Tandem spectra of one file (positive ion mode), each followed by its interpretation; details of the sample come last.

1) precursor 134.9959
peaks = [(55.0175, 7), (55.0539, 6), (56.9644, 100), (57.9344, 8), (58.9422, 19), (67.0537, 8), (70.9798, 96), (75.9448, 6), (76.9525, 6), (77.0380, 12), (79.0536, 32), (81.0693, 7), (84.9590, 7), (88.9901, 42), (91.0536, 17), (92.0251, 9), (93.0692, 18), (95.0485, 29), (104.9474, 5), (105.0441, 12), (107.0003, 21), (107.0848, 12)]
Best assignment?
Likely calcium adduct ion: CaC2H7O4+. RT 13.8 min.

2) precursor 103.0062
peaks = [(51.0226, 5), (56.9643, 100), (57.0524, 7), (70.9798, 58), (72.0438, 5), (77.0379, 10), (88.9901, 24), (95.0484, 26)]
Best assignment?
Likely calcium adduct ion: CaC2H7O2+. RT 13.8 min.

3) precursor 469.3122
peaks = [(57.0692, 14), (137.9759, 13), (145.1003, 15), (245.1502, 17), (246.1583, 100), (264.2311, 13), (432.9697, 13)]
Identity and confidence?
Fragments with one fitting formula: 145.1003 C11H13+, 57.0692 C4H9+. RT 13.8 min.

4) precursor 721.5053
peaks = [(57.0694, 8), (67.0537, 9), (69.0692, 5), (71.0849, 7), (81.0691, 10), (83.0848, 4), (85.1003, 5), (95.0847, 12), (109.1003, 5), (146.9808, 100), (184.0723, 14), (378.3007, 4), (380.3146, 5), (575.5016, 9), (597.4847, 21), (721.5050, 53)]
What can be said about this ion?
Tentative composition C36H74NaO12+. This ion alone may not settle the call. Much of the strong signal is not assigned to this ion. RT 13.8 min.

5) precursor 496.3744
peaks = [(57.0695, 5, "C4H9+"), (60.0803, 6, "C3H10N+"), (86.0957, 15, "C5H12N+"), (104.1062, 100, "C5H14NO+"), (105.1096, 22), (124.9991, 8, "C2H6O4P+"), (184.0726, 44, "C5H15NO4P+"), (185.0759, 11)]
Annotation?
Probably LPC O-17:0, C25H54NO6P, as [M+H]+. RT 13.8 min.

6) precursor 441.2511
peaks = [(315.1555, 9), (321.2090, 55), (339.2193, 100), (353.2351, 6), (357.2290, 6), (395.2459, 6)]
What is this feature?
Formula candidates: C20H43O6P2+ 0.54; C21H37N4O4S+ 0.46. If right, neutral C20H42O6P2, [M+H]+. Under C20H43O6P2+: peaks explained: 395.2459 C19H41O4P2+, 357.2290 C16H39O4P2+, 353.2351 C17H39O3P2+, 339.2193 C16H37O3P2+. RT 13.8 min.

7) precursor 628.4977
peaks = [(55.0538, 23, "C4H7+"), (57.0694, 61, "C4H9+"), (67.0537, 39, "C5H7+"), (69.0693, 29, "C5H9+"), (71.0850, 42, "C5H11+"), (79.0535, 27, "C6H7+"), (81.0692, 50, "C6H9+"), (83.0848, 21, "C6H11+"), (85.1004, 25, "C6H13+"), (89.0590, 100, "C4H9O2+"), (91.0536, 32, "C7H7+"), (93.0692, 24, "C7H9+"), (95.0848, 51, "C7H11+"), (97.1005, 14, "C7H13+"), (105.0691, 17, "C8H9+"), (109.1004, 20, "C8H13+"), (119.0848, 23, "C9H11+"), (133.0850, 63, "C6H13O3+"), (177.1110, 16, "C8H17O4+"), (341.3026, 26, "C21H41O3+"), (342.3072, 28), (610.5903, 23)]
Best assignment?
Tentative composition C32H70NO10+. RT 13.8 min.
Ranked candidates for C32H66O10 [M+NH4]+: CCCCCCCCCCCCCCOCCOCCOCCOCCOCCOCCOCCOCCOCCO, p=0.39; not listed, p=0.61

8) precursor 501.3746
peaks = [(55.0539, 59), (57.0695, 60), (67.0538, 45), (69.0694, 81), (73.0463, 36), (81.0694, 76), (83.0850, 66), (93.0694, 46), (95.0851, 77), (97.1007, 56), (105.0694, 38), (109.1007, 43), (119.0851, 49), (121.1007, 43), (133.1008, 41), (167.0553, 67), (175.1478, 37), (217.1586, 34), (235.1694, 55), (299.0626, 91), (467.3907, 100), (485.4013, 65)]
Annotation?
Likely siloxane background ion. A better scan would help confirm this. RT 13.8 min.

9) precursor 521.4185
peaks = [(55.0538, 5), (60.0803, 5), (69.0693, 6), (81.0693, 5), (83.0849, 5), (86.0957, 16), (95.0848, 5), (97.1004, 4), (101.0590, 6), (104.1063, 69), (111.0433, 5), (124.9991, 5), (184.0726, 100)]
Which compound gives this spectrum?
Fragments with one fitting formula: 104.1063 C5H14NO+, 101.0590 C5H9O2+, 86.0957 C5H12N+, 83.0849 C6H11+, 69.0693 C5H9+. RT 13.8 min.

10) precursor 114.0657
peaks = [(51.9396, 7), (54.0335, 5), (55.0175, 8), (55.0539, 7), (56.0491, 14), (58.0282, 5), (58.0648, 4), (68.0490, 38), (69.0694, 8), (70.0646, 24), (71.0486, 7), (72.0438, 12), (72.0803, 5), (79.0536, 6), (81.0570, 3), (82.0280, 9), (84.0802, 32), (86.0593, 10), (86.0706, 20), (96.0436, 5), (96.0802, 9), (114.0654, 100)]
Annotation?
Ion C4H8N3O+, likely [M+H]+ of C4H7N3O; structure open. RT 13.8 min.

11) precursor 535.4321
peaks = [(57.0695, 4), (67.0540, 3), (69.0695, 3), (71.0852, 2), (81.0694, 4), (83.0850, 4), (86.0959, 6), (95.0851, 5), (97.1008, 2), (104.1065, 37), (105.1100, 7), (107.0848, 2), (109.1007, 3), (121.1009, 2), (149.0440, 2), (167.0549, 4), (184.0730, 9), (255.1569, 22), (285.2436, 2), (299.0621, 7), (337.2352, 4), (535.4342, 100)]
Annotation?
Fragments with one fitting formula: 167.0549 C6H7N4O2+, 121.1009 C9H13+, 109.1007 C8H13+, 107.0848 C8H11+, 104.1065 C5H14NO+, 97.1008 C7H13+, 95.0851 C7H11+, 86.0959 C5H12N+, 83.0850 C6H11+, 81.0694 C6H9+, 71.0852 C5H11+, 69.0695 C5H9+, 67.0540 C5H7+, 57.0695 C4H9+. RT 13.8 min.

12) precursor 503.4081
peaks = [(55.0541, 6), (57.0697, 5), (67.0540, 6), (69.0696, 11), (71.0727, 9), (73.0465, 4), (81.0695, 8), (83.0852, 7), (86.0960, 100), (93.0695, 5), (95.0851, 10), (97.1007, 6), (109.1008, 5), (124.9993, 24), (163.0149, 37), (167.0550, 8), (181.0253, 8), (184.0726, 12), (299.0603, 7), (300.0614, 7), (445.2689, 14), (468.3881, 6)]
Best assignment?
Fragments with one fitting formula: 167.0550 C6H7N4O2+, 97.1007 C7H13+, 95.0851 C7H11+, 86.0960 C5H12N+, 83.0852 C6H11+, 81.0695 C6H9+, 69.0696 C5H9+, 67.0540 C5H7+, 55.0541 C4H7+. RT 13.9 min.

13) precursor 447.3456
peaks = [(55.0537, 38, "C4H7+"), (57.0693, 40, "C4H9+"), (67.0536, 38, "C5H7+"), (69.0692, 60, "C5H9+"), (81.0691, 67, "C6H9+"), (82.0725, 19), (83.0846, 35, "C6H11+"), (93.0690, 36, "C7H9+"), (95.0846, 56, "C7H11+"), (105.0688, 26, "C8H9+"), (107.0844, 25, "C8H11+"), (109.1001, 26, "C8H13+"), (119.0846, 31, "C9H11+"), (121.1001, 26, "C9H13+"), (133.1003, 36, "C10H13+"), (147.1158, 23, "C11H15+"), (161.0949, 19, "C11H13O+"), (218.1606, 23), (388.3288, 41), (394.3168, 33), (412.3275, 100), (430.3376, 58)]
Best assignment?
Tentative composition C28H47O4+. RT 13.9 min.

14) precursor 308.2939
peaks = [(55.0538, 41, "C4H7+"), (57.0694, 26, "C4H9+"), (67.0537, 35, "C5H7+"), (69.0693, 50, "C5H9+"), (71.0852, 12, "C5H11+"), (79.0537, 9, "C6H7+"), (81.0693, 53, "C6H9+"), (83.0849, 37, "C6H11+"), (85.1006, 8, "C6H13+"), (93.0691, 16, "C7H9+"), (95.0849, 52, "C7H11+"), (97.1005, 30, "C7H13+"), (105.0693, 9, "C8H9+"), (107.0848, 14, "C8H11+"), (109.1004, 32, "C8H13+ (C12H25NO lost)"), (114.0908, 10, "C6H12NO+ (C14H26 lost)"), (121.1004, 13, "C9H13+ (C11H25NO lost)"), (123.1160, 18, "C9H15+ (C11H23NO lost)"), (133.1008, 10, "C10H13+ (C10H25NO lost)"), (135.1159, 11, "C10H15+ (C10H23NO lost)"), (291.2672, 20, "C20H35O+ (NH3 lost)"), (308.2937, 100, "C20H38NO+ (precursor)")]
What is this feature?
Tentatively the lipid FA 20:2 amide (C20H37NO, [M+H]+). RT 13.9 min.

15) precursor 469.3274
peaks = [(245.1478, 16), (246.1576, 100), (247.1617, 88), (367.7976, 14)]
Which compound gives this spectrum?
Ion formula C28H46NaO4+; adduct and structure open. This ion alone may not settle the call. Much of the strong signal is not assigned to this ion. RT 13.9 min.

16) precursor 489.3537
peaks = [(55.0541, 3, "C4H7+"), (57.0693, 4, "C4H9+"), (60.0805, 3), (67.0536, 5, "C5H7+"), (69.0692, 6, "C5H9+"), (81.0692, 7, "C6H9+"), (83.0840, 3, "C6H11+"), (95.0846, 8, "C7H11+"), (109.1002, 4, "C8H13+"), (135.8873, 3), (191.1025, 12, "C10H16NaO2+"), (209.1132, 23, "C10H18NaO3+"), (237.1444, 14, "C12H22NaO3+"), (265.1773, 4, "C16H25O3+"), (273.1773, 3), (303.2273, 6, "C18H32NaO2+ (C10H18O3 lost)"), (320.7701, 3), (321.2370, 15, "C18H34NaO3+ (C10H16O2 lost)"), (418.9918, 8), (489.3515, 100, "C28H50NaO5+ (precursor)")]
Identity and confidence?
Tentative composition C28H50NaO5+. This ion alone may not settle the call. RT 13.9 min.

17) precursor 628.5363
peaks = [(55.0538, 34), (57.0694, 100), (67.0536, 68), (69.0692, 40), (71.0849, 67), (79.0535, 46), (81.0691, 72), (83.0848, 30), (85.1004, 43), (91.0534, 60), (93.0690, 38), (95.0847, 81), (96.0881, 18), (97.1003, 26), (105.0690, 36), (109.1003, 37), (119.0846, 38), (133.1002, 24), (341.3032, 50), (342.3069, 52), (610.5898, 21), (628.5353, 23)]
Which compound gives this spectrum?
Fragments with one fitting formula: 133.1002 C10H13+, 119.0846 C9H11+, 109.1003 C8H13+, 105.0690 C8H9+, 97.1003 C7H13+, 95.0847 C7H11+, 93.0690 C7H9+, 91.0534 C7H7+, 85.1004 C6H13+, 83.0848 C6H11+, 81.0691 C6H9+, 79.0535 C6H7+, 71.0849 C5H11+, 69.0692 C5H9+, 67.0536 C5H7+, 57.0694 C4H9+, 55.0538 C4H7+. RT 13.9 min.

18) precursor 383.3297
peaks = [(57.0697, 8, "C4H9+"), (69.0696, 8, "C5H9+"), (71.0852, 6, "C5H11+"), (81.0695, 23, "C6H9+"), (83.0851, 6, "C6H11+"), (93.0695, 5, "C7H9+"), (95.0851, 18, "C7H11+"), (97.0644, 6, "C6H9O+"), (97.1008, 5, "C7H13+"), (107.0851, 7, "C8H11+"), (109.1008, 9, "C8H13+"), (121.1006, 6, "C9H13+"), (135.1163, 11, "C10H15+"), (149.0956, 6, "C10H13O+"), (149.1319, 6, "C11H17+"), (157.1006, 4, "C12H13+"), (161.0956, 12, "C11H13O+"), (163.1113, 5, "C11H15O+"), (163.1475, 8, "C12H19+"), (175.1112, 11, "C12H15O+"), (247.2413, 18), (383.3299, 100, "C27H43O+ (precursor)")]
Best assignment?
Ion C27H43O+, likely [M+H]+ of C27H42O; structure open. Likely class: Steroids and steroid derivatives. RT 13.9 min.
Ranked candidates for C27H42O [M+H]+: 3,5-cholestadien-7-one, CC(C)CCCC(C)C1CCC2C3C(=O)C=C4C=CCCC4(C)C3CCC12C, p=0.20; CC(C)CCCC(C)C1CCC2C3=CC=C4CC(=O)CCC4(C)C3CCC21C, p=0.18; not listed, p=0.62

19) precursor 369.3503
peaks = [(57.0694, 45, "C4H9+"), (67.0536, 38, "C5H7+"), (69.0692, 51, "C5H9+"), (81.0691, 81, "C6H9+"), (82.0725, 38), (83.0848, 44, "C6H11+"), (91.0565, 55), (93.0691, 35, "C7H9+"), (95.0847, 86, "C7H11+"), (96.0881, 60), (107.0847, 41, "C8H11+"), (109.1003, 81, "C8H13+"), (110.1037, 59), (121.1002, 36, "C9H13+"), (135.1159, 52, "C10H15+"), (136.1192, 62), (147.1160, 72, "C11H15+"), (148.1192, 100), (150.1350, 37), (161.1315, 58, "C12H17+"), (162.1349, 76), (176.1505, 38)]
Identity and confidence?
Tentative composition C27H45+. Likely class: Steroids and steroid derivatives. RT 13.9 min.

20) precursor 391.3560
peaks = [(55.0539, 15, "C4H7+"), (57.0695, 27, "C4H9+"), (67.0537, 65, "C5H7+"), (69.0693, 26, "C5H9+"), (71.0850, 19, "C5H11+"), (81.0692, 77, "C6H9+"), (83.0849, 20, "C6H11+"), (93.0691, 9, "C7H9+"), (95.0848, 75, "C7H11+"), (97.1005, 12, "C7H13+"), (109.1004, 36, "C8H13+"), (121.1005, 8, "C9H13+"), (123.1161, 23, "C9H15+"), (135.1159, 11, "C10H15+"), (137.1318, 15, "C10H17+"), (149.0224, 100), (151.1474, 9, "C11H19+"), (159.1150, 8, "C12H15+"), (173.1314, 7, "C13H17+"), (249.2570, 8), (279.2309, 10, "C18H31O2+ (C8H16 lost)"), (391.3560, 71, "C26H47O2+ (precursor)")]
Best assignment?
Ion formula C26H47O2+; adduct and structure open. Likely class: Fatty Acyls. RT 13.9 min.

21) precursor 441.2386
peaks = [(57.0695, 22, "C4H9+"), (67.0537, 19, "C5H7+"), (81.0693, 24, "C6H9+"), (95.0848, 39, "C7H11+"), (98.9833, 23, "H4O4P+"), (105.0691, 24, "C8H9+"), (119.0845, 27, "C9H11+"), (121.1002, 20, "C9H13+"), (131.0846, 28, "C10H11+"), (133.1003, 26, "C10H13+"), (147.1161, 22, "C11H15+"), (155.0094, 50, "C3H8O5P+"), (171.1160, 20, "C13H15+"), (189.1631, 29, "C14H21+"), (203.1784, 23, "C15H23+"), (269.2257, 65), (287.2361, 100), (315.1565, 20), (347.1878, 28), (365.2000, 18), (427.1457, 39), (441.2371, 18, "C23H38O6P+ (precursor)")]
Which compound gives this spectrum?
Tentative composition C23H38O6P+. This ion alone may not settle the call. RT 13.9 min.

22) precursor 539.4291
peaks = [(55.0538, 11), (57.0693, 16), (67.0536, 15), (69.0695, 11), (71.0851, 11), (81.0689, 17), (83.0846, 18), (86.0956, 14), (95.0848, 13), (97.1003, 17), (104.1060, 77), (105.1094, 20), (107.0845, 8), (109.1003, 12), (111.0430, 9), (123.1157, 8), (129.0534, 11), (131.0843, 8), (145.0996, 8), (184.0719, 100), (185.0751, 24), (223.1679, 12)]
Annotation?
Fragments with one fitting formula: 131.0843 C10H11+, 129.0534 C6H9O3+, 123.1157 C9H15+, 111.0430 C6H7O2+, 109.1003 C8H13+, 107.0845 C8H11+, 104.1060 C5H14NO+, 97.1003 C7H13+, 95.0848 C7H11+, 86.0956 C5H12N+, 83.0846 C6H11+, 81.0689 C6H9+, 71.0851 C5H11+, 69.0695 C5H9+, 67.0536 C5H7+, 57.0693 C4H9+, 55.0538 C4H7+. RT 13.9 min.

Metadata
Organism or sample type: Homo sapiens
Mass spectrometer: Orbitrap Fusion Lumos
Material: plasma (NIST RM 8231 suite)
Method: C18 HSS T3, positive mode
Extract: cold ethanol protein precipitation
Group: suite 3 material C
Data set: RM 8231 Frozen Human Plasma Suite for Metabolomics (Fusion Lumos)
